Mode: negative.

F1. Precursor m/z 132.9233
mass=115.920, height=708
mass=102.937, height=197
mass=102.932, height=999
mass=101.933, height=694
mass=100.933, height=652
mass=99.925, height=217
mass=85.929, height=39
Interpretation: Likely inorganic or metal-containing ion. Retention 10.0 min. Energy setting: 35.

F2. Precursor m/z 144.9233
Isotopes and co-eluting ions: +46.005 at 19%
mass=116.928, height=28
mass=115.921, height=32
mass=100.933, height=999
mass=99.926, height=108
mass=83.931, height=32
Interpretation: Likely inorganic or metal-containing ion. Retention 10.0 min. Energy setting: 35.

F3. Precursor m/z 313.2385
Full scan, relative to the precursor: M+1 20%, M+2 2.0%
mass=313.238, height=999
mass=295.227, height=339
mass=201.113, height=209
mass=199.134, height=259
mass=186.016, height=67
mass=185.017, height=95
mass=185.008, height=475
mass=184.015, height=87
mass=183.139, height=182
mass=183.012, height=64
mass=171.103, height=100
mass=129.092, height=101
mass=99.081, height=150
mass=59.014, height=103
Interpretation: The ion is C18H33O4-. Likely class: Fatty Acyls. Retention 10.1 min. Energy setting: 35.
Peaks: 59.014: C2H3O2-; 99.081: C6H11O-; 129.092: C7H13O2-; 171.103: C9H15O3-; 183.139: C11H19O2-; 199.134: C11H19O3-; 201.113: C10H17O4-; 295.227: C18H31O3- loss of H2O; 313.238: C18H33O4- precursor

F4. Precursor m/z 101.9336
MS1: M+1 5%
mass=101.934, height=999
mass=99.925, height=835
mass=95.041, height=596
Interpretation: Likely inorganic or metal-containing ion. A better scan would help confirm this. Retention 10.1 min. Energy setting: 35.

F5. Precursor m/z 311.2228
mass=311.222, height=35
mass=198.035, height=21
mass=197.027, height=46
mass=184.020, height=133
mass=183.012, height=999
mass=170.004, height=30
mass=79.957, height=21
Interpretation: The ion is C18H31O4-. The spectrum may be mixed. Retention 10.1 min. Energy setting: 35.

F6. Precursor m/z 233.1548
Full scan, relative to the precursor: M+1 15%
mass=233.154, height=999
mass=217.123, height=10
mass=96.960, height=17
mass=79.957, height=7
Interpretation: The ion is C15H21O2-. Retention 10.1 min. Energy setting: 35.

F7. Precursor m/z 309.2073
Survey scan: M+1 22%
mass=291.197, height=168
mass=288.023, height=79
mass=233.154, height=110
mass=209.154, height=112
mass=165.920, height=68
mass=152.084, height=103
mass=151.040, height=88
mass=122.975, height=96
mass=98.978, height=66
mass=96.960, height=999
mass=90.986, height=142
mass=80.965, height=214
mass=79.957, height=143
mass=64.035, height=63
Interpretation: Likely formula C18H30O4 ([M-H]-, ion C18H29O4-). Some main peaks are unassigned, so the spectrum may be mixed. Retention 10.1 min. Energy setting: 35.

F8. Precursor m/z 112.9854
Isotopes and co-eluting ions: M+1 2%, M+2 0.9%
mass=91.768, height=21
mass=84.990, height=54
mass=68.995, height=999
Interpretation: Tentative composition C2F3O2-. Retention 10.1 min. Energy setting: 35.
Chance of each structure for C2HF3O2 [M-H]-: Trifluoroacetic acid, O=C(O)C(F)(F)F, p=49%; other, p=51%
Peaks: 68.995: CF3- loss of CO2; 84.990: CF3O- loss of CO

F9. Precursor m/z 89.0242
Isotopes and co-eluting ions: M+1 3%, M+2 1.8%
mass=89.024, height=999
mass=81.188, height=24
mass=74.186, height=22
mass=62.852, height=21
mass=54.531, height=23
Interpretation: Tentative composition C3H5O3-. A better scan would help confirm this. Retention 10.1 min. Energy setting: 35.

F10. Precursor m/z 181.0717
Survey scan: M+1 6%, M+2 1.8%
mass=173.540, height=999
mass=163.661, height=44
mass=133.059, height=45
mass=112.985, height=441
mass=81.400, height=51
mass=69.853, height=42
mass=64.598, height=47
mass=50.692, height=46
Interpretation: Tentative composition C6H13O6-. A better scan would help confirm this. Some main peaks are unassigned, so the spectrum may be mixed. Retention 10.1 min. Energy setting: 35.

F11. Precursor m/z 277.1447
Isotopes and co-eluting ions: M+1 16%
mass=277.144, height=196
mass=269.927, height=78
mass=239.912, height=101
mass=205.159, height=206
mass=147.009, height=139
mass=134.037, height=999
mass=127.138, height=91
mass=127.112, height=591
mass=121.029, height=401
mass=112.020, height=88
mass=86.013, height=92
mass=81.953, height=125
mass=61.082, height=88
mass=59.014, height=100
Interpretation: Likely formula C16H22O4 ([M-H]-, ion C16H21O4-). Likely class: Benzene and substituted derivatives. Retention 10.2 min. Energy setting: 35.
Chance of each structure for C16H22O4 [M-H]-: MEHP, CCCCC(CC)COC(=O)c1ccccc1C(=O)O, p=30%; Octyl hydrogen phthalate, CCCCCCCCOC(=O)c1ccccc1C(=O)O, p=11%; other, p=59%
Peaks: 59.014: C2H3O2-; 121.029: C7H5O2-; 127.112: C8H15O-; 134.037: C8H6O2-•; 205.159: C14H21O- loss of C2O3; 277.144: C16H21O4- precursor

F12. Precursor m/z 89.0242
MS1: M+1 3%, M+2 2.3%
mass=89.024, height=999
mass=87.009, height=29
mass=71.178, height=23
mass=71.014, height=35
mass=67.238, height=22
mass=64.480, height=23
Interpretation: Likely formula C3H6O3 ([M-H]-, ion C3H5O3-). Retention 10.2 min. Energy setting: 35.

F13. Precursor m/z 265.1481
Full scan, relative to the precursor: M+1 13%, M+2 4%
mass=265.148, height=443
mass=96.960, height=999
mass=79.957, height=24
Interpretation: [M-H]- of C12H26O4S; probably Dodecyl sulfate, CCCCCCCCCCCCOS(=O)(=O)O or a near isomer. Likely class: Organic sulfuric acids and derivatives. Retention 10.2 min. Energy setting: 35.
Chance of each structure for C12H26O4S [M-H]-: Dodecyl sulfate, CCCCCCCCCCCCOS(=O)(=O)O, p=71%; other, p=29%
Peaks: 96.960: HO4S-; 265.148: C12H25O4S- precursor

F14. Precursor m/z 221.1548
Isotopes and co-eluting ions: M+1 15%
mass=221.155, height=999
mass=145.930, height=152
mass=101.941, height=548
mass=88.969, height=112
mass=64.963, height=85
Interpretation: Tentative composition C14H21O2-. Retention 10.2 min. Energy setting: 35.

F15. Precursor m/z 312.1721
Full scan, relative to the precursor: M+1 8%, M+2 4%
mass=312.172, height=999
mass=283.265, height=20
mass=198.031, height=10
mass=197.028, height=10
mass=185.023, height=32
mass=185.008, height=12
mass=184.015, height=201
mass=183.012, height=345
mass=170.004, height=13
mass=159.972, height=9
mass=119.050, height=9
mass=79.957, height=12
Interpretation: Likely formula C17H28O3S ([M-H]-, ion C17H27O3S-). Likely class: Benzene and substituted derivatives. What was isolated is the M+1 isotope of that ion. Retention 10.3 min. Energy setting: 35.

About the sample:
Species: Homo sapiens
Mass spectrometer: Thermo Fusion Tribrid Orbitrap
Treatment: none (non-IBD control)
Material: colon biopsy
Clinical group: non-IBD control
Sample: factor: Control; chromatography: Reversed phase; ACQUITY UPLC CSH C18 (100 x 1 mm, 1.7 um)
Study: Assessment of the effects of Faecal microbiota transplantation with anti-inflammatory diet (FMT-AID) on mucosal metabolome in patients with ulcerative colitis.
